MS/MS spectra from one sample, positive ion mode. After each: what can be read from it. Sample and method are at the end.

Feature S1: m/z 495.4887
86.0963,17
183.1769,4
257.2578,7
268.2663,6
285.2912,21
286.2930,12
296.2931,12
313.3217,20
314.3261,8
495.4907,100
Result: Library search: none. No confident formula. Low-mass fragments fit 86.0963 C5H12N+. Possible markers: 86.0963 (leucine or isoleucine immonium). RT = 8.7 min

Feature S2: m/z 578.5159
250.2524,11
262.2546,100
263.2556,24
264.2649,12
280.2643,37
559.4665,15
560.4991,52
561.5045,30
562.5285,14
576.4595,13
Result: Ion formula probably C36H68NO4+. RT = 8.5 min

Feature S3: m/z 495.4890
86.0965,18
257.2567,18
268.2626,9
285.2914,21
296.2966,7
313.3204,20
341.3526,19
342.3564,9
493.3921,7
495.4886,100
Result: Ion formula probably C31H63N2O2+. A better scan would help confirm this. RT = 8.7 min

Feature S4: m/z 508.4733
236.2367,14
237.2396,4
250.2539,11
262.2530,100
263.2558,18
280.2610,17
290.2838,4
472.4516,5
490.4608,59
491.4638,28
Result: Tentatively the lipid Cer 32:2;O2 (C32H61NO3, [M+H]+). Estimated probability 0.64. RT = 8.9 min.
Fragment ions: 236.2367 C16H30N+ | 262.2530 C18H32N+ | 290.2838 C20H36N+ | 490.4608 C32H60NO2+ (H2O lost)

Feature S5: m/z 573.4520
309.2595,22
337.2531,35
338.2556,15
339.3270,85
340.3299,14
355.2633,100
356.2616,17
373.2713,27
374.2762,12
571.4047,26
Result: The ion is C36H61O5+. A better scan would help confirm this. RT = 8.7 min

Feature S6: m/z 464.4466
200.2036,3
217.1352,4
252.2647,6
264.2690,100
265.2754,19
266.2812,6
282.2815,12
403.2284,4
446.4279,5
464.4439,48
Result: Ion formula probably C30H58NO2+. A better scan would help confirm this. RT = 8.8 min

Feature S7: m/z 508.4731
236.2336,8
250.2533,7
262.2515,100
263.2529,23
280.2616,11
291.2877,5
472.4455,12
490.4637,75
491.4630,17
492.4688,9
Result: Ion formula probably C32H62NO3+. A better scan would help confirm this. RT = 8.9 min

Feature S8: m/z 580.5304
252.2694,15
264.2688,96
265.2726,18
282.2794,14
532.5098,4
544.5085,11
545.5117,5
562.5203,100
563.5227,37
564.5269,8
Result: The ion is C36H70NO4+. RT = 8.9 min

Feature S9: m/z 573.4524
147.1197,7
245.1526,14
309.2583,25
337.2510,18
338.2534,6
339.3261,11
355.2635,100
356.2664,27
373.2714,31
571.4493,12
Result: Likely formula C36H60O5 ([M+H]+, ion C36H61O5+). RT = 8.7 min

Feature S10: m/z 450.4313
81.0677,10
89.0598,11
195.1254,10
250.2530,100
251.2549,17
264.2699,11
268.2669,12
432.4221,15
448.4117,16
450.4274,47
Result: Probably Cer 29:1;O2, C29H57NO3, as [M+H-H2O]+. A better scan would help confirm this. Estimated probability 0.75. RT = 8.6 min.
Fragment ions: 250.2530 C17H32N+ | 450.4274 C29H56NO2+ precursor

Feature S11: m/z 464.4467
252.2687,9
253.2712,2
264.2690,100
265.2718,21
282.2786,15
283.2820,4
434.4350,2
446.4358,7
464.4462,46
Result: The ion is C30H58NO2+. RT = 8.9 min

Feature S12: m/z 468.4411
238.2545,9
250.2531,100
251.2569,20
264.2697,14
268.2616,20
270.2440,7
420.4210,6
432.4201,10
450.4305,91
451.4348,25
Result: Ion formula probably C29H58NO3+. This ion alone may not settle the call. Estimated probability 0.59. RT = 8.6 min.
Fragment ions: 250.2531 C17H32N+ | 432.4201 C29H54NO+ (2 H2O lost) | 450.4305 C29H56NO2+ (H2O lost)

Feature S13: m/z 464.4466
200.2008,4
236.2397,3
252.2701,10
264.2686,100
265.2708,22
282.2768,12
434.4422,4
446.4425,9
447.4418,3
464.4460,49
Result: The ion is C30H58NO2+. A better scan would help confirm this. Estimated probability 0.96. RT = 8.8 min.
Fragment ions: 264.2686 C18H34N+ | 464.4460 C30H58NO2+ precursor

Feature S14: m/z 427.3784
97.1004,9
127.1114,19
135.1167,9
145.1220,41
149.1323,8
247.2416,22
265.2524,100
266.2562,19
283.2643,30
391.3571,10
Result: Likely formula C26H50O4 ([M+H]+, ion C26H51O4+). Class: Fatty Acyls. Estimated probability 0.99. RT = 8.7 min.
Fragment ions: 97.1004 C7H13+ | 127.1114 C8H15O+ | 135.1167 C10H15+ | 145.1220 C8H17O2+ | 149.1323 C11H17+ | 265.2524 C18H33O+ (C8H18O3 lost) | 391.3571 C26H47O2+ (2 H2O lost)
Structure candidates for C26H50O4 [M+H]+, most likely first: FAHFA 26:0, CCCCCCCCCC(CCCCCCCC(=O)O)OC(=O)CCCCCCC (0.19) | 12-octanoyloxyoctadecanoic acid, CCCCCCCC(=O)OC(CCCCCC)CCCCCCCCCCC(=O)O (0.16) | other (0.65)

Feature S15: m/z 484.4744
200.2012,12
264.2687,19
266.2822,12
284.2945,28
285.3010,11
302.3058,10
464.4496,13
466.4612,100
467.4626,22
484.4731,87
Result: Tentatively the lipid Cer 30:0;O2 (C30H61NO3, [M+H]+). Estimated probability 0.59. RT = 9.0 min.
Fragment ions: 200.2012 C12H26NO+ | 264.2687 C18H34N+ | 284.2945 C18H38NO+ | 466.4612 C30H60NO2+ (H2O lost) | 484.4731 C30H62NO3+ precursor

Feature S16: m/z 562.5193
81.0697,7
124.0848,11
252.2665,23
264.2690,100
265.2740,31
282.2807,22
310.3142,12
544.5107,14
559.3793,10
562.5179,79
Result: The ion is C36H68NO3+. A better scan would help confirm this. RT = 8.9 min

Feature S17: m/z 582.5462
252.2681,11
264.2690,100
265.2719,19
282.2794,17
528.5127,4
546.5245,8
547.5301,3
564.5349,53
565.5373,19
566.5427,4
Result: The ion is C36H72NO4+. RT = 8.9 min

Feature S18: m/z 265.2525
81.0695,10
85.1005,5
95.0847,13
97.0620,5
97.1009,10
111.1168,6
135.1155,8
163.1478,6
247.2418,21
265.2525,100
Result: Likely formula C18H34O2 ([M+H-H2O]+, ion C18H33O+). Estimated probability 0.88. RT = 8.8 min.
Fragment ions: 81.0695 C6H9+ (C12H24O lost) | 85.1005 C6H13+ (C12H20O lost) | 95.0847 C7H11+ (C11H22O lost) | 97.1009 C7H13+ (C11H20O lost) | 111.1168 C8H15+ (C10H18O lost) | 135.1155 C10H15+ (C8H18O lost) | 163.1478 C12H19+ (C6H14O lost) | 247.2418 C18H31+ (H2O lost) | 265.2525 C18H33O+ precursor

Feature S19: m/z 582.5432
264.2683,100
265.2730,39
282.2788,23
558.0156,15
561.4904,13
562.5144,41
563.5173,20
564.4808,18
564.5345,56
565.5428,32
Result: Likely formula C36H71NO4 ([M+H]+, ion C36H72NO4+). Class: Sphingolipids. A better scan would help confirm this. Estimated probability 0.92. RT = 8.8 min.
Fragment ions: 264.2683 C18H34N+ | 282.2788 C18H36NO+ | 564.5345 C36H70NO3+ (H2O lost)

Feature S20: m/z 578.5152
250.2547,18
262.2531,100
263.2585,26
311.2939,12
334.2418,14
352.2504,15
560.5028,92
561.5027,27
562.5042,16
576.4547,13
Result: Probably Cer 36:3;O3, C36H67NO4, as [M+H]+. Estimated probability 0.74. RT = 8.5 min.
Fragment ions: 262.2531 C18H32N+ | 311.2939 C20H39O2+ | 560.5028 C36H66NO3+ (H2O lost)

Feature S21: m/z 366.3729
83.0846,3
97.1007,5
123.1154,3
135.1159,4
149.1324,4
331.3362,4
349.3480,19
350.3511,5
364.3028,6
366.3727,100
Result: Ion formula probably C24H48NO+. A better scan would help confirm this. RT = 9.0 min

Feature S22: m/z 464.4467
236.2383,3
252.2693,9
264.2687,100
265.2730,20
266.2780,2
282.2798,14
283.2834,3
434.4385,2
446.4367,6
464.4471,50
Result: The ion is C30H58NO2+. A better scan would help confirm this. Estimated probability 0.96. RT = 8.8 min.
Fragment ions: 264.2687 C18H34N+ | 464.4471 C30H58NO2+ precursor

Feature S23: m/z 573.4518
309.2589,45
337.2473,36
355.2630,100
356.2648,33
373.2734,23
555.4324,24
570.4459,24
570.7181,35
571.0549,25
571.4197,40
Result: The ion is C36H61O5+. RT = 8.9 min

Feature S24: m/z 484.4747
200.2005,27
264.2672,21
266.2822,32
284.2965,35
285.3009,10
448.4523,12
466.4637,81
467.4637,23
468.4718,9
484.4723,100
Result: Tentatively the lipid Cer 30:0;O2 (C30H61NO3, [M+H]+). RT = 9.0 min

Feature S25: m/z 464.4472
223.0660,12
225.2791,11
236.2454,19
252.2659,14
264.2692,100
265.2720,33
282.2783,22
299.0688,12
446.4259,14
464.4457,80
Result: Ion formula probably C30H58NO2+. RT = 8.8 min

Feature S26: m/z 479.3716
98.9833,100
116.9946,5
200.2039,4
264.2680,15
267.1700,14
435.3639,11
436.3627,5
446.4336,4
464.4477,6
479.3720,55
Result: Ion formula probably C27H52NaO5+. This ion alone may not settle the call. Estimated probability 0.58. RT = 9.0 min

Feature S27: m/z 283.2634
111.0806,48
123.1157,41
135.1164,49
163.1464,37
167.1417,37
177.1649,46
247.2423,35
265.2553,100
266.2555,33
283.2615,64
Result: The ion is C18H35O2+. RT = 8.8 min

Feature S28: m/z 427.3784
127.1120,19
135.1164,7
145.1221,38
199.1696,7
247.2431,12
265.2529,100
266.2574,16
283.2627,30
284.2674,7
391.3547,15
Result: Likely formula C26H50O4 ([M+H]+, ion C26H51O4+). RT = 8.7 min

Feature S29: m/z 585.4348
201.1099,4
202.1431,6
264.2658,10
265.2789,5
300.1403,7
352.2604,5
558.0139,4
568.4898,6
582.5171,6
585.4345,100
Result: Ion formula probably C33H61O8+. A better scan would help confirm this. RT = 8.6 min

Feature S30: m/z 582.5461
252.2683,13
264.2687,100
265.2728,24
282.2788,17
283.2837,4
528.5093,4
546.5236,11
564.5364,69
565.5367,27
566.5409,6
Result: Tentatively the lipid Cer 36:1;O3 (C36H71NO4, [M+H]+). A better scan would help confirm this. Estimated probability 0.54. RT = 8.8 min.
Fragment ions: 252.2683 C17H34N+ | 264.2687 C18H34N+ | 282.2788 C18H36NO+ | 546.5236 C36H68NO2+ (2 H2O lost)

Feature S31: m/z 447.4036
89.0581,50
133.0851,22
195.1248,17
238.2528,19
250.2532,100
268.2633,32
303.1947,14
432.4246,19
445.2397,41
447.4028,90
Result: The ion is C26H55O5+. A better scan would help confirm this. Some main peaks are unassigned, so the spectrum may be mixed. RT = 8.6 min

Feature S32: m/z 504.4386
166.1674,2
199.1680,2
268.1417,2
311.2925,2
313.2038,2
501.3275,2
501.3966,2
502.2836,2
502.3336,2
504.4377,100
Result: The ion is C30H59NNaO3+. This ion alone may not settle the call. RT = 8.8 min

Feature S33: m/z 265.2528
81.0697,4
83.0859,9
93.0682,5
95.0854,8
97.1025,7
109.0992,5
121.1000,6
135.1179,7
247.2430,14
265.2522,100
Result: The ion is C18H33O+. A better scan would help confirm this. RT = 8.7 min

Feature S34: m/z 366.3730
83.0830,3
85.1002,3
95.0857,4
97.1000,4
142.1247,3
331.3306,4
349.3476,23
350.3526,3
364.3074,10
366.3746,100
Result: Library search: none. No confident formula. Low-mass fragments fit 95.0857 C7H11+. RT = 9.0 min

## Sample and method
Species: Homo sapiens
MS platform: maXis
Preparation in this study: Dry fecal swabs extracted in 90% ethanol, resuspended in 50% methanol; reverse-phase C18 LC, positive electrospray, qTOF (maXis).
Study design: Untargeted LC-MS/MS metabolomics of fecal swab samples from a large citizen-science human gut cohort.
Material: feces
Clinical group: unhealthy (not otherwise specified)
Extract: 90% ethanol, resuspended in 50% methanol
Study: AmericanGut3K dataset
Accession: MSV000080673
